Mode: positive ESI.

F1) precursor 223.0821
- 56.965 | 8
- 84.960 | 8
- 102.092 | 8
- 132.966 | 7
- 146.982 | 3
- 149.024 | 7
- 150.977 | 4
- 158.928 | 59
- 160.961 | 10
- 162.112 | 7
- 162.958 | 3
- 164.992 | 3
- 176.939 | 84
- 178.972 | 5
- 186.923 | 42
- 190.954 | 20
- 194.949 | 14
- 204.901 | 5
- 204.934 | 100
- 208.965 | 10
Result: Likely inorganic or metal-containing ion. Elutes at 3.3 min.

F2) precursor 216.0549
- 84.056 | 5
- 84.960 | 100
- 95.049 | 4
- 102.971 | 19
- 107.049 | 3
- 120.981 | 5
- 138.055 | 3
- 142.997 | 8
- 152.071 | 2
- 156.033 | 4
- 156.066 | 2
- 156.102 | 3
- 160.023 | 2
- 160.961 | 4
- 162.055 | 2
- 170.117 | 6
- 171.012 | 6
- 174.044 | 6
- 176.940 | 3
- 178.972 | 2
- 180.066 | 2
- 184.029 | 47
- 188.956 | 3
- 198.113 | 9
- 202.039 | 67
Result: Likely calcium adduct ion: CaC7H14NO4+. Elutes at 3.3 min.

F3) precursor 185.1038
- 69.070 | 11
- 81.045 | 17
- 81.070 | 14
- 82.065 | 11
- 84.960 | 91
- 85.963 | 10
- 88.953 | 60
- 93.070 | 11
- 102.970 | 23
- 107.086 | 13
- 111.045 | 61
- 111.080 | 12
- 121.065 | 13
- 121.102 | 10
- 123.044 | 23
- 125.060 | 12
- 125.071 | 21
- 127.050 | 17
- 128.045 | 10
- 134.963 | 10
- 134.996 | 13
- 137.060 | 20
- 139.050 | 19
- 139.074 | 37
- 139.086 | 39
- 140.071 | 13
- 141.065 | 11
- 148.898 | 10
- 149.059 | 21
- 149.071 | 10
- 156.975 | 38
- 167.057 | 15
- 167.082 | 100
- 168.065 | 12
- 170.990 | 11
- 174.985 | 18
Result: Ion formula probably C7H13N4O2+. This spectrum alone may not be enough to confirm it. Elutes at 3.3 min.

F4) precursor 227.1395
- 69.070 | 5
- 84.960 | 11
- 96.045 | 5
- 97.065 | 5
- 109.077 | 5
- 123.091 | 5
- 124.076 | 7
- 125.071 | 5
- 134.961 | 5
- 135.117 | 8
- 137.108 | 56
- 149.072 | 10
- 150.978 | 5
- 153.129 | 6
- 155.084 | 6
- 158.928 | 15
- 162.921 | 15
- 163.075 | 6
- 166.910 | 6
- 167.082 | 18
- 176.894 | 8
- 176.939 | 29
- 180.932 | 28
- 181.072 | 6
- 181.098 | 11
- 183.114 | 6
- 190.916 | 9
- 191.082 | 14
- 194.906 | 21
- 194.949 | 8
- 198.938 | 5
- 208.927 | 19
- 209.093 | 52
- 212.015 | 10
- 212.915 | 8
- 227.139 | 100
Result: Mass differences fit C2H6O to 181.098. Ion formula probably C11H19N2O3+. This ion alone may not settle the call. Elutes at 3.3 min.

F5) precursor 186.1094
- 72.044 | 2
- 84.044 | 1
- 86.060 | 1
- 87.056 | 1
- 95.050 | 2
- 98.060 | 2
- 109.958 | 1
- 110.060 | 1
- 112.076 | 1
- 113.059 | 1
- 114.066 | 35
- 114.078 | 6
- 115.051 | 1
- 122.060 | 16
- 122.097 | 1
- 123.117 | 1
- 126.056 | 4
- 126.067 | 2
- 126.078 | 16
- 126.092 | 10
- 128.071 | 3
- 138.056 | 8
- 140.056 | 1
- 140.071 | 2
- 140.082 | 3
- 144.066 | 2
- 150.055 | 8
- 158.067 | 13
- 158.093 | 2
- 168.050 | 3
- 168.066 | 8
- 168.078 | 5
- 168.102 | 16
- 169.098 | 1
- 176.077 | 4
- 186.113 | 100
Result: Unassigned. Elutes at 3.4 min.

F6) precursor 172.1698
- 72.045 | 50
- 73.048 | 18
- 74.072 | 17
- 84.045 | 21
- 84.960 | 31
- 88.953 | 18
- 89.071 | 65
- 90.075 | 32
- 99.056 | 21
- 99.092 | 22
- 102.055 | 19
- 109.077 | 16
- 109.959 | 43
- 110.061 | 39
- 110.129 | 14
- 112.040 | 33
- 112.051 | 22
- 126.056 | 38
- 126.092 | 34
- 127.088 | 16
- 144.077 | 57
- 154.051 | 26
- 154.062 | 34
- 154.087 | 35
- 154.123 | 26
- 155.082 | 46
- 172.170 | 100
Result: Ion formula probably C10H22NO+. This scan alone may not settle the call. Elutes at 3.4 min.

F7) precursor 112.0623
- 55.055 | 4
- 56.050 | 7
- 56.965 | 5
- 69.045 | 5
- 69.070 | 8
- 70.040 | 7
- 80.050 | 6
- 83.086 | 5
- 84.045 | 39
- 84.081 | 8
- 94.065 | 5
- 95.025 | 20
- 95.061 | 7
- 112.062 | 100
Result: The ion is C3H6N5+. Elutes at 3.5 min.

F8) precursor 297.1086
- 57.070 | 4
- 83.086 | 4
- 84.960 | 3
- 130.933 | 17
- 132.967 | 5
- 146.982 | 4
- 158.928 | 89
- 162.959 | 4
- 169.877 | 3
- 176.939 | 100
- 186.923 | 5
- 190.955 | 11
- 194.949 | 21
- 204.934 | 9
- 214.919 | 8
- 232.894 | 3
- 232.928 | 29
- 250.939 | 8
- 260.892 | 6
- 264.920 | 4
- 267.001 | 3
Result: Likely inorganic or metal-containing ion. Elutes at 3.6 min.

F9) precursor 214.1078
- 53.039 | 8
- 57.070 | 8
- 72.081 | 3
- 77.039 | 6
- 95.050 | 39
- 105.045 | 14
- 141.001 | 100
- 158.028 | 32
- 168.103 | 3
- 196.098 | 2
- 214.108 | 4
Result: Ion formula probably C10H16NO4+. This spectrum alone may not be enough to confirm it. Some main peaks are unassigned, so the spectrum may be mixed. Elutes at 3.6 min.

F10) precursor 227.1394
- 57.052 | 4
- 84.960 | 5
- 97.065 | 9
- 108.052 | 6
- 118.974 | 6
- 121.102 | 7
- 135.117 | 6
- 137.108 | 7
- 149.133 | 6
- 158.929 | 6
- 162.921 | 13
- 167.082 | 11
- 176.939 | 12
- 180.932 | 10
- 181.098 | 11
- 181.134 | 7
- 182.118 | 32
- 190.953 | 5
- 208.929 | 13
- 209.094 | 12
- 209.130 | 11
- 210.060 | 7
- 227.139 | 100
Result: Mass differences fit H2O to 209.130, CH3NO to 182.118, CH2O2 to 181.134, C2H6O to 181.098. Ion formula probably C11H19N2O3+. Elutes at 3.7 min.

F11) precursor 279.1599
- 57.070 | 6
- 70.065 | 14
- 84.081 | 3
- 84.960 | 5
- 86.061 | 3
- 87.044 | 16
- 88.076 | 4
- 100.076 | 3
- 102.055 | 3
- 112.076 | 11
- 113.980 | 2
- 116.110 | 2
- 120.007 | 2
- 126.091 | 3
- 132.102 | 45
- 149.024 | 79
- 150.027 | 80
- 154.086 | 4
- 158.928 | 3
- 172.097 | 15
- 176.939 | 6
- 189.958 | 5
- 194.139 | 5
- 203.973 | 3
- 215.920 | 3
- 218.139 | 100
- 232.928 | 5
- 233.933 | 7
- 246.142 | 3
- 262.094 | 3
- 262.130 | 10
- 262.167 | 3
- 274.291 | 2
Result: Low-mass fragments fit 132.102 C6H14NO2+, 112.076 C6H10NO+, 87.044 C4H7O2+, 70.065 C4H8N+, 57.070 C4H9+. Elutes at 3.7 min.

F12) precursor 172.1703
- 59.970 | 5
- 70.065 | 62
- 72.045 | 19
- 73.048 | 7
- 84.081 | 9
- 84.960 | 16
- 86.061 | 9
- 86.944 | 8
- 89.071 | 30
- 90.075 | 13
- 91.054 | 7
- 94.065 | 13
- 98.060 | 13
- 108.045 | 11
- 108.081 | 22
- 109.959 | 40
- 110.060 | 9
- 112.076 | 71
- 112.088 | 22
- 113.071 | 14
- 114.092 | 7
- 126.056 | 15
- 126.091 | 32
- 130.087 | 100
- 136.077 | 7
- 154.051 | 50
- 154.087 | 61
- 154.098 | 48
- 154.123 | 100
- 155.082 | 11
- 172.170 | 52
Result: C10H22NO+; most likely C10H21NO as [M+H]+. No structure assigned. Elutes at 3.8 min.

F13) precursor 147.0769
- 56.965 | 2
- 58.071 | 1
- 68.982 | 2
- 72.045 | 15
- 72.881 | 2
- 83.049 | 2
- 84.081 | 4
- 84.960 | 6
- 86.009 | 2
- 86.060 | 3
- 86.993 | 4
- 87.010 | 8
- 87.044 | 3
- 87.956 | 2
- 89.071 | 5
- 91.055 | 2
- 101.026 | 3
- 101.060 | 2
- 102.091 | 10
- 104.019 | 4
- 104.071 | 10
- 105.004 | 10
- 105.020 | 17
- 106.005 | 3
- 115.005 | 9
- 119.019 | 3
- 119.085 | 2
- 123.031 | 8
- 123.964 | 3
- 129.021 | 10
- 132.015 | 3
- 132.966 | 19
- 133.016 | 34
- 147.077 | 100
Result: Mass differences fit HNCO to 104.071, C2H5NO2 to 72.045. The ion is C5H11N2O3+. This scan alone may not settle the call. Elutes at 3.8 min.

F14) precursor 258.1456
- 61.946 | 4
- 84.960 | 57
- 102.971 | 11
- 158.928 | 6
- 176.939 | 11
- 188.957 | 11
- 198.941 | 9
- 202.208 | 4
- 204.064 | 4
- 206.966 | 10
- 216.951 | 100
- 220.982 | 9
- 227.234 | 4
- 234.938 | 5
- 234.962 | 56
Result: Likely inorganic or metal-containing ion. Elutes at 3.9 min.

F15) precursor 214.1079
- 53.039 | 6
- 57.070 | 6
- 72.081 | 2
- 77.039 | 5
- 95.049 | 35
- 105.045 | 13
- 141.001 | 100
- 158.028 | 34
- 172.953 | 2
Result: Ion formula probably C10H16NO4+. This spectrum alone may not be enough to confirm it. Some main peaks are unassigned, so the spectrum may be mixed. Elutes at 4.0 min.

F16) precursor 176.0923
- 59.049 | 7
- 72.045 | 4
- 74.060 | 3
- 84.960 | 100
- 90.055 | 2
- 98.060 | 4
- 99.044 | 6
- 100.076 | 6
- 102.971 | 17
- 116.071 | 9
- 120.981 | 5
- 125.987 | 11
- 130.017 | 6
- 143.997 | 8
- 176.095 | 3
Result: Ion formula probably C7H14NO4+. Elutes at 4.0 min.

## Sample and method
Mass spectrometer: Q Exactive
Preparation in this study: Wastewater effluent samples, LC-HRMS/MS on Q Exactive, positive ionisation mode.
Method: positive mode LC-MS/MS Q Exactive
Material: wastewater effluent
Title: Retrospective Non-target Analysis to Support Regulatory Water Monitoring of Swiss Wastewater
